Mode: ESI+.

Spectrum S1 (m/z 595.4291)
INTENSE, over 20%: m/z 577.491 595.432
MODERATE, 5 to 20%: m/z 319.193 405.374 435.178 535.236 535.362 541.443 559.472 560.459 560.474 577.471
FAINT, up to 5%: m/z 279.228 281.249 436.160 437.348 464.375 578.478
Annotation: Tentative composition C36H60NaO5+. Another ion of the same compound would help confirm this. Eluted at 2.6 min.

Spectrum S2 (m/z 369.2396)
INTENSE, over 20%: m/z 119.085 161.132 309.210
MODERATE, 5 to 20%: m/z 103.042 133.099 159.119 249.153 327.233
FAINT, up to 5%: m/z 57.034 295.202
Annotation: Neutral losses: C2H2O to 327.233. Small ions: 161.132 C12H17+, 119.085 C9H11+. No formula scored well. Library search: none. Eluted at 2.6 min.

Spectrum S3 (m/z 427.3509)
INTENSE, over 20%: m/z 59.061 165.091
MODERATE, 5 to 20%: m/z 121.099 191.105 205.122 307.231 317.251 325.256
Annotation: Tentative formulas, best first: C24H47N2O4+ (55% of fragment height). If right, neutral C24H46N2O4, [M+H]+. Assuming C24H47N2O4+: fragments: 205.122 C13H17O2+, 165.091 C10H13O2+, 59.061 C2H7N2+. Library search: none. Eluted at 2.6 min.

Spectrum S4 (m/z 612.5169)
INTENSE, over 20%: m/z 279.230 [C18H31O2+] 405.369 559.471 [C36H63O4+ loss of 2 H2O + NH3] 577.481 [C36H65O5+ loss of H2O + NH3] 595.490 [C36H67O6+ loss of NH3]
MODERATE, 5 to 20%: m/z 261.222 [C18H29O+] 297.243 [C18H33O3+] 315.253 [C18H35O4+] 391.356 [C26H47O2+] 435.346 541.457 612.519 [C36H70NO6+ (precursor)]
FAINT, up to 5%: m/z 167.107 185.115 263.233 317.270 [C18H37O4+] 375.361 [C26H47O+] 447.354
Annotation: Ion C36H70NO6+, likely [M+NH4]+ of C36H66O6; structure open. Eluted at 2.6 min.

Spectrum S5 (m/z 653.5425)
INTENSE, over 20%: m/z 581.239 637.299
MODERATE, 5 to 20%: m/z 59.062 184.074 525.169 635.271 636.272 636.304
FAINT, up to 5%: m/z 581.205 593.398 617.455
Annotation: Composition C38H73N2O6+; not identified further. Another ion of the same compound would help confirm this. Much of the strong signal is not assigned to this ion. Eluted at 2.6 min.

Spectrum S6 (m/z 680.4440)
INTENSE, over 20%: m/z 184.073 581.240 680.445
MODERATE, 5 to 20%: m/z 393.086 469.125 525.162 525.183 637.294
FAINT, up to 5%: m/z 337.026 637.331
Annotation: Tentative composition C34H67NO10P+. This scan alone may not settle the call. Eluted at 2.6 min.

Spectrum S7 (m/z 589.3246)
INTENSE, over 20%: m/z 589.323 [C35H45N2O6+ (precursor)]
MODERATE, 5 to 20%: m/z 59.061 [C2H7N2+] 219.218
Annotation: Tentative composition C35H45N2O6+. Another ion of the same compound would help confirm this. Eluted at 2.6 min.

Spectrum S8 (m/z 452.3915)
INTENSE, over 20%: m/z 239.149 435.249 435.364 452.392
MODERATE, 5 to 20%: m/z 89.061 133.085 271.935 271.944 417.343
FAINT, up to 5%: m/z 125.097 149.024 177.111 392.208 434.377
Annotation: Composition C24H54NO6+; not identified further. This scan alone may not settle the call. Eluted at 2.7 min.

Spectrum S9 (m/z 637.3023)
INTENSE, over 20%: m/z 581.240 [C29H43O8P2+ loss of C4H8] 637.303 [C33H51O8P2+ (precursor)]
MODERATE, 5 to 20%: m/z 337.024 393.086 [C15H23O8P2+] 525.178 [C25H35O8P2+ loss of C8H16]
FAINT, up to 5%: m/z 469.116 [C21H27O8P2+ loss of C12H24]
Annotation: Tentative composition C33H51O8P2+. Another ion of the same compound would help confirm this. Eluted at 2.8 min.

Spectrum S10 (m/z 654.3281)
INTENSE, over 20%: m/z 581.241 [C29H43O8P2+ loss of C4H11N] 637.303 [C33H51O8P2+ loss of NH3]
MODERATE, 5 to 20%: m/z 525.179 [C25H35O8P2+ loss of C8H19N] 654.330 [C33H54NO8P2+ (precursor)]
FAINT, up to 5%: m/z 393.084
Annotation: [M+NH4]+ of C33H50O8P2; best candidate, uncertain: CC(C)(C)c1ccc(OP2(=O)OCC3(CO2)COP(=O)(Oc2ccc(C(C)(C)C)cc2C(C)(C)C)OC3)c(C(C)(C)C)c1. Eluted at 2.8 min.
Structure candidates for C33H50O8P2 [M+NH4]+, most likely first: 63% CC(C)(C)c1ccc(OP2(=O)OCC3(CO2)COP(=O)(Oc2ccc(C(C)(C)C)cc2C(C)(C)C)OC3)c(C(C)(C)C)c1; 37% something else

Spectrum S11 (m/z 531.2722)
INTENSE, over 20%: m/z 119.086 [C9H11+] 531.272 [C33H39O6+ (precursor)]
MODERATE, 5 to 20%: m/z 133.065 [C9H9O+] 263.127 [C15H19O4+] 397.200 [C24H29O5+ loss of C9H10O] 411.180 [C24H27O6+ loss of C9H12]
FAINT, up to 5%: m/z 235.149 [C18H19+] 307.117 [C16H19O6+]
Annotation: Tentative composition C33H39O6+. Another ion of the same compound would help confirm this. Eluted at 2.8 min.

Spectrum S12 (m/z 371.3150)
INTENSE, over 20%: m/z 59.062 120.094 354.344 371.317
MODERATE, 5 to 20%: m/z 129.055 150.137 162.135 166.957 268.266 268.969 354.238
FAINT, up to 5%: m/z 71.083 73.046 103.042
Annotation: Reads as siloxane background ion. This scan alone may not settle the call. Eluted at 2.9 min.

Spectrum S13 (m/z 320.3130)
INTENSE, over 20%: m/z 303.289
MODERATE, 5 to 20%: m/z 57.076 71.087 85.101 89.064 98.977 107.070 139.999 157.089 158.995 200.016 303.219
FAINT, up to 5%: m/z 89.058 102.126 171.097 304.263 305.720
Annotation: Neutral losses: NH3 to 303.289. Small ions: 107.070 C4H11O3+, 85.101 C6H13+. No formula scored well. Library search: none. Eluted at 2.9 min.

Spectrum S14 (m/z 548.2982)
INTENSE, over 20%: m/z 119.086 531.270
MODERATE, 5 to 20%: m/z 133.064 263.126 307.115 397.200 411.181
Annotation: Ion C33H42NO6+, likely [M+NH4]+ of C33H38O6; structure open. Eluted at 2.9 min.

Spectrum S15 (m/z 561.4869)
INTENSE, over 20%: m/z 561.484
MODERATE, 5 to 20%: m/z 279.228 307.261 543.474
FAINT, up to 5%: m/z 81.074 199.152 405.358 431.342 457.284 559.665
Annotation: Tentative composition C36H65O4+. This scan alone may not settle the call. Eluted at 2.9 min.

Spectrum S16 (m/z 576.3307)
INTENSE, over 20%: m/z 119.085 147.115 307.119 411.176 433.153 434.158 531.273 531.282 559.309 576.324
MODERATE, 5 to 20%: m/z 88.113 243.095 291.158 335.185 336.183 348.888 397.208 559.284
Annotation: Neutral losses: NH3 to 559.309. Small ions: 119.085 C9H11+, 88.113 C5H14N+. No formula scored well. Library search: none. Eluted at 3.0 min.

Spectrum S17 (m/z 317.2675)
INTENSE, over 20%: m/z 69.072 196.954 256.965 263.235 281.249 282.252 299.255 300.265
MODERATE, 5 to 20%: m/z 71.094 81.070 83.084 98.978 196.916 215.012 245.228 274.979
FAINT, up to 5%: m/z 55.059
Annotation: Neutral losses: 2 H2O to 281.249. Small ions: 81.070 C6H9+. No formula scored well. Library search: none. Eluted at 3.0 min.

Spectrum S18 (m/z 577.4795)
INTENSE, over 20%: m/z 559.472 [C36H63O4+ loss of H2O] 577.481 [C36H65O5+ (precursor)]
MODERATE, 5 to 20%: m/z 119.085 [C9H11+] 391.359 [C26H47O2+ loss of C10H18O3] 449.356 457.272 477.398 517.341 531.276 532.267 532.287 535.368 541.456 560.290 560.314
FAINT, up to 5%: m/z 123.114 264.131 307.110
Annotation: Tentative composition C36H65O5+. Eluted at 3.0 min.

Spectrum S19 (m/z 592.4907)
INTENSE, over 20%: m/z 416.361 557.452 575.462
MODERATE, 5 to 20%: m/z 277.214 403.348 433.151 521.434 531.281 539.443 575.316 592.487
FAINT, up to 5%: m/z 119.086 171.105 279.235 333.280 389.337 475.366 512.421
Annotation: Tentative composition C36H66NO5+. This scan alone may not settle the call. Eluted at 3.0 min.

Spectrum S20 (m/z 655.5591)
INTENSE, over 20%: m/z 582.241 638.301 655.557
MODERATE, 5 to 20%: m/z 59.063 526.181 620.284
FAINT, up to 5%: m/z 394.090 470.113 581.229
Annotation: Composition C38H75N2O6+; not identified further. Another ion of the same compound would help confirm this. Much of the strong signal is not assigned to this ion. Eluted at 3.0 min.

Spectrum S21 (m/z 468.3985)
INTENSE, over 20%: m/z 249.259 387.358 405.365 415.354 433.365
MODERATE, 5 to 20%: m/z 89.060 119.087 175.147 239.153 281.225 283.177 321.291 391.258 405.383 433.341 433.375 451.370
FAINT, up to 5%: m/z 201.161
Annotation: Tentative composition C28H54NO4+. This scan alone may not settle the call. Eluted at 3.1 min.

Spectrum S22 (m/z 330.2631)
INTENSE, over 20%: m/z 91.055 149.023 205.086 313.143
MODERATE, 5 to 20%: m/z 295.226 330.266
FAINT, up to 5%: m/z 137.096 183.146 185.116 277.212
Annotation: Tentative composition C18H36NO4+. This spectrum alone may not be enough to confirm it. Eluted at 3.1 min.

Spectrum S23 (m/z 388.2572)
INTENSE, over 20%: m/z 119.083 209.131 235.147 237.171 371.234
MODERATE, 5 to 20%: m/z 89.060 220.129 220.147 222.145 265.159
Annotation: Neutral losses: NH3 to 371.234. Small ions: 89.060 C4H9O2+. No formula scored well. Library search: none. Eluted at 3.1 min.

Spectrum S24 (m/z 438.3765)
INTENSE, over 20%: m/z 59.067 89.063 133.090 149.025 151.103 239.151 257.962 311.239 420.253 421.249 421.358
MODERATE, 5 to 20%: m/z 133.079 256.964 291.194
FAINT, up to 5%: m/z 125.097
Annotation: Composition C23H52NO6+; not identified further. This scan alone may not settle the call. Eluted at 3.1 min.

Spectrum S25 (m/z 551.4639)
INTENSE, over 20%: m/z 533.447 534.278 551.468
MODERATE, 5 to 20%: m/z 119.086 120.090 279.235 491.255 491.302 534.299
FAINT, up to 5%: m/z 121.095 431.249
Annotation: Tentative composition C34H63O5+. This scan alone may not settle the call. Eluted at 3.1 min.

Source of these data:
Organism: Homo sapiens
Study design: Plasma lipidomics of patients with metabolic syndrome across several clinic visits, compared with control subjects. Pooled plasma, experiment pools and lipid standards serve as quality controls.
Clinical group: control
Material: plasma
Title: Metabolomics Workbench ST000663 - GNPS - Metabolic Syndrome Plasma Lipidomics
Repository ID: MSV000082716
